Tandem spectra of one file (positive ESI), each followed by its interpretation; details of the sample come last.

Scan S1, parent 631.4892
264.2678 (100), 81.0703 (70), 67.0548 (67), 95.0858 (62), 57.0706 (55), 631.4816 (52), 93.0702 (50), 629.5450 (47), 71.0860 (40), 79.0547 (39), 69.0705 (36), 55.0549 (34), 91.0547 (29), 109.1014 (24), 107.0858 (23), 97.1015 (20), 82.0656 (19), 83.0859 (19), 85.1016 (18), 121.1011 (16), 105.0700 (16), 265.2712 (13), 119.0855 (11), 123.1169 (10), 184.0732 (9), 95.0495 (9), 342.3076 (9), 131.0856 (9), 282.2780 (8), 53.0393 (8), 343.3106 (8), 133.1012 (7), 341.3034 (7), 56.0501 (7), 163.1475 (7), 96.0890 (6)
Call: Fragments with one fitting formula: 133.1012 C10H13+, 131.0856 C10H11+, 123.1169 C9H15+, 121.1011 C9H13+, 119.0855 C9H11+, 109.1014 C8H13+, 107.0858 C8H11+, 105.0700 C8H9+, 97.1015 C7H13+, 95.0858 C7H11+, 95.0495 C6H7O+, 93.0702 C7H9+, 91.0547 C7H7+, 85.1016 C6H13+, 83.0859 C6H11+, 82.0656 C5H8N+, 81.0703 C6H9+, 79.0547 C6H7+, 71.0860 C5H11+, 69.0705 C5H9+, 67.0548 C5H7+, 57.0706 C4H9+, 56.0501 C3H6N+, 55.0549 C4H7+, 53.0393 C4H5+. Often a marker: 91.0547 (benzyl or tropylium); isomers are possible. Ranked ion formulas (unconfirmed): C34H67N2O8+ (94% of fragment height). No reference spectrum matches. It comes off at 4.2 min.

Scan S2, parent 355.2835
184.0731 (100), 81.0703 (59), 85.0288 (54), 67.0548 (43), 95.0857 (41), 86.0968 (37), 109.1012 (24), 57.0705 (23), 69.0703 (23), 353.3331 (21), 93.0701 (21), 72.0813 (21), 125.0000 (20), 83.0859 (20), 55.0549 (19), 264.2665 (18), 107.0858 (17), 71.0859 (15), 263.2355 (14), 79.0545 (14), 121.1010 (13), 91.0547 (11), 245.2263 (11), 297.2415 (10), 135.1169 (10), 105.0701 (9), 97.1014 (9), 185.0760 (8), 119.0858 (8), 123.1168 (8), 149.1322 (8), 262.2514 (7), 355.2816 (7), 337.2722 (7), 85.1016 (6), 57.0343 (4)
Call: Fragments with one fitting formula: 149.1322 C11H17+, 135.1169 C10H15+, 123.1168 C9H15+, 121.1010 C9H13+, 119.0858 C9H11+, 109.1012 C8H13+, 107.0858 C8H11+, 105.0701 C8H9+, 97.1014 C7H13+, 95.0857 C7H11+, 93.0701 C7H9+, 91.0547 C7H7+, 86.0968 C5H12N+, 85.1016 C6H13+, 85.0288 C4H5O2+, 83.0859 C6H11+, 81.0703 C6H9+, 79.0545 C6H7+, 72.0813 C4H10N+, 71.0859 C5H11+, 69.0703 C5H9+, 67.0548 C5H7+, 57.0705 C4H9+, 55.0549 C4H7+. No formula scored well. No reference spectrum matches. It comes off at 4.2 min.

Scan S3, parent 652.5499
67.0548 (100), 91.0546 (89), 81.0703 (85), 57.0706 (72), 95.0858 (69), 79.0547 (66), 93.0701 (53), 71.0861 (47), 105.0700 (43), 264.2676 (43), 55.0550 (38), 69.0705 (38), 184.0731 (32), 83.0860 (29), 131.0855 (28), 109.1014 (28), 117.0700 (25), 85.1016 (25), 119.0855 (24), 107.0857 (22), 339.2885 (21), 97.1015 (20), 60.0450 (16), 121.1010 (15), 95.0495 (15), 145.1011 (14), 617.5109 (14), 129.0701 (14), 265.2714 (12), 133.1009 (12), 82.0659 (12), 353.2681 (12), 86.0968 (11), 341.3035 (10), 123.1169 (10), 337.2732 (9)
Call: Ranked ion formulas (unconfirmed): C39H74NO6+ (95% of fragment height). If C39H74NO6+: fragments: 353.2681 C21H37O4+, 339.2885 C21H39O3+, 337.2732 C21H37O3+, 145.1011 C11H13+, 133.1009 C10H13+, 131.0855 C10H11+, 129.0701 C10H9+, 123.1169 C9H15+, 121.1010 C9H13+, 119.0855 C9H11+, 117.0700 C9H9+, 109.1014 C8H13+, 107.0857 C8H11+, 105.0700 C8H9+, 97.1015 C7H13+, 95.0858 C7H11+, 95.0495 C6H7O+, 93.0701 C7H9+, 91.0546 C7H7+, 85.1016 C6H13+, 83.0860 C6H11+, 81.0703 C6H9+, 79.0547 C6H7+, 71.0861 C5H11+, 69.0705 C5H9+, 67.0548 C5H7+, 57.0706 C4H9+, 55.0550 C4H7+. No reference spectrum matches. It comes off at 4.2 min.

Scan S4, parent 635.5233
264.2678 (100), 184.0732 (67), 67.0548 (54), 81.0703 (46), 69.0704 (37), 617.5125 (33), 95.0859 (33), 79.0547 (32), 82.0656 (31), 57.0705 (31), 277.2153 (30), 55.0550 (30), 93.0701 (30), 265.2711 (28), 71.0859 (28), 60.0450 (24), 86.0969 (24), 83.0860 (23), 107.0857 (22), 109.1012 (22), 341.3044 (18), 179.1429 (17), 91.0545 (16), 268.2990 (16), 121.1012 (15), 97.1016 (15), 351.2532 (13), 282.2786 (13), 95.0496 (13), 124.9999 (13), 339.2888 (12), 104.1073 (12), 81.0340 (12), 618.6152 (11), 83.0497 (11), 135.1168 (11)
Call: Losses from the precursor: H2O to 617.5125. Fragments with one fitting formula: 135.1168 C10H15+, 121.1012 C9H13+, 109.1012 C8H13+, 107.0857 C8H11+, 104.1073 C5H14NO+, 97.1016 C7H13+, 95.0859 C7H11+, 95.0496 C6H7O+, 93.0701 C7H9+, 91.0545 C7H7+, 86.0969 C5H12N+, 83.0860 C6H11+, 83.0497 C5H7O+, 82.0656 C5H8N+, 81.0703 C6H9+, 81.0340 C5H5O+, 79.0547 C6H7+, 71.0859 C5H11+, 69.0704 C5H9+, 67.0548 C5H7+, 60.0450 C2H6NO+, 57.0705 C4H9+, 55.0550 C4H7+. Often a marker: 91.0545 (benzyl or tropylium); isomers are possible. No formula scored well. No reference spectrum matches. It comes off at 4.3 min.

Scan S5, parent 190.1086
121.9661 (100), 149.0818 (83, C7H9N4+ (C2H3N lost)), 190.1102 (62, C9H12N5+ (precursor)), 148.0865 (59, C8H10N3+ (CH2N2 lost)), 146.0962 (58), 120.0808 (40), 107.0606 (40, C6H7N2+ (C3H5N3 lost)), 144.9818 (39), 123.9643 (38), 105.0701 (34), 120.0555 (23, C6H6N3+ (C3H6N2 lost)), 108.0560 (23, C5H6N3+ (C4H6N2 lost)), 103.9557 (22), 72.0814 (21), 122.0711 (20, C6H8N3+ (C3H4N2 lost)), 146.9799 (19), 67.0296 (18, C3H3N2+), 110.0715 (18, C5H8N3+ (C4H4N2 lost)), 188.0924 (17), 150.1027 (17, C8H12N3+ (CN2 lost)), 150.0898 (17), 142.1221 (17), 147.0665 (17, C7H7N4+ (C2H5N lost)), 163.0977 (15, C8H11N4+ (HCN lost)), 173.0821 (15, C9H9N4+ (NH3 lost)), 91.0547 (15), 109.0761 (14, C6H9N2+ (C3H3N3 lost)), 56.0503 (14, C3H6N+), 81.0453 (14, C4H5N2+), 62.9297 (14), 172.0866 (12), 151.0977 (12, C7H11N4+ (C2HN lost)), 124.0870 (12, C6H10N3+ (C3H2N2 lost)), 80.0500 (12, C5H6N+), 66.0344 (11, C4H4N+), 134.0709 (11, C7H8N3+ (C2H4N2 lost))
Call: Ion formula C9H12N5+; adduct and structure open. (p = 0.92). It comes off at 4.3 min.

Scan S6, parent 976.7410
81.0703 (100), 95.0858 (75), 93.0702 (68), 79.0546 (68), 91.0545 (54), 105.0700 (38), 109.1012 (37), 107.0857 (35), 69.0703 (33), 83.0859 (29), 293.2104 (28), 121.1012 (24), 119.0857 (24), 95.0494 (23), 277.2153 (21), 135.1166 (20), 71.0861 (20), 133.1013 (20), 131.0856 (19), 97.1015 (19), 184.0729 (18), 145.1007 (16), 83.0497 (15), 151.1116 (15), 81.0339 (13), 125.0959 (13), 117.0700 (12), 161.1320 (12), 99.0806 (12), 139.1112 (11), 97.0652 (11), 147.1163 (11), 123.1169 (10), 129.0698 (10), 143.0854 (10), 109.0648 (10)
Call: Fragments with one fitting formula: 161.1320 C12H17+, 147.1163 C11H15+, 145.1007 C11H13+, 143.0854 C11H11+, 135.1166 C10H15+, 133.1013 C10H13+, 131.0856 C10H11+, 129.0698 C10H9+, 123.1169 C9H15+, 121.1012 C9H13+, 119.0857 C9H11+, 117.0700 C9H9+, 109.1012 C8H13+, 107.0857 C8H11+, 105.0700 C8H9+, 97.1015 C7H13+, 97.0652 C6H9O+, 95.0858 C7H11+, 95.0494 C6H7O+, 93.0702 C7H9+, 91.0545 C7H7+, 83.0859 C6H11+, 83.0497 C5H7O+, 81.0703 C6H9+, 81.0339 C5H5O+, 79.0546 C6H7+, 71.0861 C5H11+, 69.0703 C5H9+. Often a marker: 91.0545 (benzyl or tropylium); isomers are possible. No formula scored well. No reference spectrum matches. It comes off at 4.4 min.

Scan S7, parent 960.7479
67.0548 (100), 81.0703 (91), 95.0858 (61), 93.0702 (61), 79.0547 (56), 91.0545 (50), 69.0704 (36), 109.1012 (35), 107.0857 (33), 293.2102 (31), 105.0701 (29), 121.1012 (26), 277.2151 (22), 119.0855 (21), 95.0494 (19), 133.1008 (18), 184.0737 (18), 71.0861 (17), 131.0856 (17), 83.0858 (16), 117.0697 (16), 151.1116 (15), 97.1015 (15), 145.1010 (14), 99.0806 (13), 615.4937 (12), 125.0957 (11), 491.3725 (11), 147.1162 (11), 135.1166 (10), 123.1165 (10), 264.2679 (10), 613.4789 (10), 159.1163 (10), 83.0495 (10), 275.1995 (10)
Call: Fragments with one fitting formula: 159.1163 C12H15+, 145.1010 C11H13+, 135.1166 C10H15+, 133.1008 C10H13+, 131.0856 C10H11+, 123.1165 C9H15+, 121.1012 C9H13+, 119.0855 C9H11+, 117.0697 C9H9+, 109.1012 C8H13+, 107.0857 C8H11+, 105.0701 C8H9+, 97.1015 C7H13+, 95.0858 C7H11+, 95.0494 C6H7O+, 93.0702 C7H9+, 91.0545 C7H7+, 83.0858 C6H11+, 83.0495 C5H7O+, 81.0703 C6H9+, 79.0547 C6H7+, 71.0861 C5H11+, 69.0704 C5H9+, 67.0548 C5H7+. Often a marker: 91.0545 (benzyl or tropylium); isomers are possible. No formula scored well. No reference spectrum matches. It comes off at 4.4 min.

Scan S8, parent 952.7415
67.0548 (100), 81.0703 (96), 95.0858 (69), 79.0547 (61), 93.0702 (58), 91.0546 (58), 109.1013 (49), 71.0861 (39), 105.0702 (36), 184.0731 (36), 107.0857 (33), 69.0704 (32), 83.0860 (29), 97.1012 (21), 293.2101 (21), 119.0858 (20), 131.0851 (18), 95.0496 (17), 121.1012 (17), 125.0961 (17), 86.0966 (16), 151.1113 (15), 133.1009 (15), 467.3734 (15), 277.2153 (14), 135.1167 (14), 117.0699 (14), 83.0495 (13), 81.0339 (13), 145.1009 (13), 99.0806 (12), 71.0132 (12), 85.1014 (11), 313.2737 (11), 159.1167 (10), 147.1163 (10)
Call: Fragments with one fitting formula: 159.1167 C12H15+, 147.1163 C11H15+, 145.1009 C11H13+, 135.1167 C10H15+, 133.1009 C10H13+, 131.0851 C10H11+, 121.1012 C9H13+, 119.0858 C9H11+, 117.0699 C9H9+, 109.1013 C8H13+, 107.0857 C8H11+, 105.0702 C8H9+, 99.0806 C6H11O+, 97.1012 C7H13+, 95.0858 C7H11+, 95.0496 C6H7O+, 93.0702 C7H9+, 91.0546 C7H7+, 86.0966 C5H12N+, 85.1014 C6H13+, 83.0860 C6H11+, 83.0495 C5H7O+, 81.0703 C6H9+, 81.0339 C5H5O+, 79.0547 C6H7+, 71.0861 C5H11+, 71.0132 C3H3O2+, 69.0704 C5H9+, 67.0548 C5H7+. Often a marker: 91.0546 (benzyl or tropylium); isomers are possible. No formula scored well. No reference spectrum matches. It comes off at 4.5 min.

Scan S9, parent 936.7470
67.0548 (100, C5H7+), 81.0703 (91, C6H9+), 95.0858 (78, C7H11+), 93.0701 (66, C7H9+), 79.0546 (63, C6H7+), 91.0545 (50, C7H7+), 105.0701 (44, C8H9+), 109.1014 (40, C8H13+), 107.0856 (39, C8H11+), 71.0861 (34, C5H11+), 69.0704 (31, C5H9+), 83.0859 (30, C6H11+), 119.0855 (29, C9H11+), 293.2092 (27), 121.1011 (26, C9H13+), 277.2151 (25), 184.0730 (25, C9H12O4+•), 95.0496 (23, C6H7O+), 97.1014 (22, C7H13+), 131.0854 (21, C10H11+), 133.1013 (17, C10H13+), 589.4803 (17), 151.1115 (16, C10H15O+), 117.0699 (15, C9H9+), 135.1169 (14, C10H15+), 149.1320 (13, C11H17+), 467.3701 (13, C35H47+), 147.1162 (12, C11H15+), 123.1168 (12, C9H15+), 611.4665 (11), 161.1318 (11), 145.1009 (11, C11H13+), 125.0960 (11, C8H13O+), 313.2729 (11, C19H37O3+), 85.1015 (11, C6H13+), 99.0808 (11, C6H11O+)
Call: Best ion formula, uncertain: C55H102NO10+. (p = 0.56). It comes off at 4.6 min.

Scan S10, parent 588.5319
588.5317 (100, C36H71NNaO3+ (precursor)), 264.2672 (10, C16H35NNa+), 67.0547 (7, C5H7+), 57.0705 (6, C4H9+), 81.0704 (3, C6H9+), 69.0705 (3, C5H9+), 79.0548 (2, C6H7+), 109.1011 (2, C8H13+), 71.0861 (2, C5H11+), 265.2711 (2), 55.0548 (2, C4H7+), 95.0858 (2, C7H11+), 83.0857 (2, C6H11+), 93.0700 (2, C7H9+), 85.1020 (2, C6H13+), 437.4008 (1, C28H53O3+), 82.0655 (1, C5H8N+), 63.9817 (1)
Call: A weak lead: Cer 36:1;O2, C36H71NO3, [M+Na]+. (p = 0.66). It comes off at 4.7 min.

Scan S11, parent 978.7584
81.0703 (100, C6H9+), 93.0702 (71, C7H9+), 95.0858 (64, C7H11+), 79.0547 (62, C6H7+), 91.0546 (57, C7H7+), 69.0705 (40, C5H9+), 109.1013 (39, C8H13+), 107.0857 (34, C8H11+), 105.0702 (31, C8H9+), 121.1013 (31, C9H13+), 83.0860 (28, C6H11+), 119.0856 (24, C9H11+), 95.0495 (24, C6H7O+), 97.1014 (21, C7H13+), 133.1010 (20, C10H13+), 277.2162 (18, C18H29O2+), 135.1167 (18, C10H15+), 71.0860 (16, C5H11+), 131.0856 (16, C10H11+), 151.1113 (15, C10H15O+), 293.2093 (14), 184.0731 (14, C9H12O4+•), 145.1011 (13, C11H13+), 125.0962 (12, C8H13O+), 117.0698 (12, C9H9+), 147.1166 (12, C11H15+), 139.1113 (11, C9H15O+), 159.1164 (11, C12H15+), 149.1321 (11, C11H17+), 99.0808 (11, C6H11O+), 83.0496 (11, C5H7O+), 615.4963 (9, C39H67O5+), 81.0339 (9, C5H5O+), 129.0700 (9, C10H9+), 123.1166 (9, C9H15+), 107.0494 (9, C7H7O+)
Call: Best ion formula, uncertain: C57H104NO11+. (p = 0.67). It comes off at 4.7 min.

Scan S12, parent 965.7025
67.0548 (100, C5H7+), 81.0703 (92, C6H9+), 877.6136 (75, C56H86KO5+ (C5H12O lost)), 965.7007 (75, C61H98KO6+ (precursor)), 95.0858 (64, C7H11+), 93.0702 (57, C7H9+), 79.0547 (54, C6H7+), 91.0545 (45, C7H7+), 878.6161 (38, C56H87KO5+•), 69.0704 (35, C5H9+), 109.1013 (35, C8H13+), 107.0857 (32, C8H11+), 105.0701 (29, C8H9+), 879.6271 (29, C56H88KO5+ (C5H10O lost)), 947.6971 (25), 83.0858 (25, C6H11+), 119.0855 (24, C9H11+), 725.4910 (21, C46H70KO4+), 335.2184 (20), 859.6058 (20), 97.1015 (19, C7H13+), 121.1012 (18, C9H13+), 789.5248 (18), 949.7045 (17), 184.0732 (16, C9H12O4+•), 71.0860 (15, C5H11+), 133.1012 (15, C10H13+), 95.0495 (15, C6H7O+), 653.4746 (14), 963.6875 (14), 860.6008 (14), 135.1167 (13, C10H15+), 948.6898 (13), 317.2094 (12), 277.2150 (12), 131.0854 (12, C10H11+)
Call: Best ion formula, uncertain: C61H98KO6+. It comes off at 4.7 min.

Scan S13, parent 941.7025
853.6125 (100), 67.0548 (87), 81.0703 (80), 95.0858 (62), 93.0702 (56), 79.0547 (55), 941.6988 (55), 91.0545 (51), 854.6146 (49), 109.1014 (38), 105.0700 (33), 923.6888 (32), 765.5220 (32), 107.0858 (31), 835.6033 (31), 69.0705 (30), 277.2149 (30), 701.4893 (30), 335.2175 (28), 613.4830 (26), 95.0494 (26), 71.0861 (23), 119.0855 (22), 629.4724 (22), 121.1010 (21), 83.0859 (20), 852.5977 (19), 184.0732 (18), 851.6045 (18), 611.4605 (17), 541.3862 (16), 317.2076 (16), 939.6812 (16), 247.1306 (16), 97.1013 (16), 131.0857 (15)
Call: Fragments with one fitting formula: 131.0857 C10H11+, 121.1010 C9H13+, 119.0855 C9H11+, 109.1014 C8H13+, 107.0858 C8H11+, 105.0700 C8H9+, 97.1013 C7H13+, 95.0858 C7H11+, 95.0494 C6H7O+, 93.0702 C7H9+, 91.0545 C7H7+, 83.0859 C6H11+, 81.0703 C6H9+, 79.0547 C6H7+, 71.0861 C5H11+, 69.0705 C5H9+, 67.0548 C5H7+. Often a marker: 91.0545 (benzyl or tropylium); isomers are possible. No formula scored well. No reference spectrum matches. It comes off at 4.8 min.

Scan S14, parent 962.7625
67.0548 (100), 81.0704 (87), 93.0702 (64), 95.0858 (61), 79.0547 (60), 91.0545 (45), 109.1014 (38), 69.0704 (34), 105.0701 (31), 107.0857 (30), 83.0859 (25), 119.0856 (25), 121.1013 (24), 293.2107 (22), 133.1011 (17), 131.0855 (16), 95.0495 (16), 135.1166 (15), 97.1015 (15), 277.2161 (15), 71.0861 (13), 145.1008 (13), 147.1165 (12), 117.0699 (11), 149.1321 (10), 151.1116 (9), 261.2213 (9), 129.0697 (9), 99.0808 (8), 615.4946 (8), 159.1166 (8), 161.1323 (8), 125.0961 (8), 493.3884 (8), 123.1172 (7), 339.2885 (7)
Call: Fragments with one fitting formula: 161.1323 C12H17+, 159.1166 C12H15+, 149.1321 C11H17+, 147.1165 C11H15+, 145.1008 C11H13+, 135.1166 C10H15+, 133.1011 C10H13+, 131.0855 C10H11+, 129.0697 C10H9+, 123.1172 C9H15+, 121.1013 C9H13+, 119.0856 C9H11+, 117.0699 C9H9+, 109.1014 C8H13+, 107.0857 C8H11+, 105.0701 C8H9+, 99.0808 C6H11O+, 97.1015 C7H13+, 95.0858 C7H11+, 95.0495 C6H7O+, 93.0702 C7H9+, 91.0545 C7H7+, 83.0859 C6H11+, 81.0704 C6H9+, 79.0547 C6H7+, 71.0861 C5H11+, 69.0704 C5H9+, 67.0548 C5H7+. Often a marker: 91.0545 (benzyl or tropylium); isomers are possible. No formula scored well. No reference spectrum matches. It comes off at 4.8 min.

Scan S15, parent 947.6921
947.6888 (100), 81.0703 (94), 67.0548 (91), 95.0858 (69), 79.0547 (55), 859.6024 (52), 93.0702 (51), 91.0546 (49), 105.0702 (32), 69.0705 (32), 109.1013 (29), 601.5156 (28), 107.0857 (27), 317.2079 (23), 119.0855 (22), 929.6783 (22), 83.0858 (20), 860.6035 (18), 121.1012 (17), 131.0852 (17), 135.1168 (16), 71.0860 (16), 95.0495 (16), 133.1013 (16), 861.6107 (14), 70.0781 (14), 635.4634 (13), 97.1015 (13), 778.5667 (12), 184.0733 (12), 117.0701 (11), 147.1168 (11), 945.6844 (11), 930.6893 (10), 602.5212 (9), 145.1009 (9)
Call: Fragments with one fitting formula: 147.1168 C11H15+, 145.1009 C11H13+, 135.1168 C10H15+, 133.1013 C10H13+, 131.0852 C10H11+, 121.1012 C9H13+, 119.0855 C9H11+, 117.0701 C9H9+, 109.1013 C8H13+, 107.0857 C8H11+, 105.0702 C8H9+, 97.1015 C7H13+, 95.0858 C7H11+, 95.0495 C6H7O+, 93.0702 C7H9+, 91.0546 C7H7+, 83.0858 C6H11+, 81.0703 C6H9+, 79.0547 C6H7+, 71.0860 C5H11+, 69.0705 C5H9+, 67.0548 C5H7+. Often a marker: 91.0546 (benzyl or tropylium); isomers are possible. No formula scored well. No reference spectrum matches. It comes off at 4.8 min.

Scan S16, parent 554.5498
554.5497 (100, C35H72NO3+ (precursor)), 311.2932 (54), 270.2787 (47, C17H36NO+), 88.0761 (36), 57.0706 (27, C4H9+), 70.0657 (25), 283.2621 (16), 102.0916 (16), 264.2676 (14), 71.0861 (13, C5H11+), 312.2971 (12), 271.2820 (12), 313.1793 (10), 298.3088 (9), 95.0860 (8, C7H11+), 85.1015 (5, C6H13+), 69.0703 (4, C5H9+), 81.0705 (4, C6H9+), 97.1014 (4, C7H13+), 288.2884 (4), 314.1820 (3), 55.0549 (3, C4H7+), 83.0860 (3, C6H11+), 302.2815 (3), 338.8079 (3), 56.9469 (2), 67.0548 (2, C5H7+), 109.1013 (2, C8H13+)
Call: Ion formula C35H72NO3+; adduct and structure open. (p = 0.99). It comes off at 4.8 min.

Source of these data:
Organism or sample type: Mus musculus
Acquired on: Q Exactive Plus
Run details: health: acute Chagas disease; method: C8 column, positive mode, Q Exactive Plus; treatment: infected, benznidazole; strain: C3H/HeJ; time: 17 days after infection; material: oesophagus
Project: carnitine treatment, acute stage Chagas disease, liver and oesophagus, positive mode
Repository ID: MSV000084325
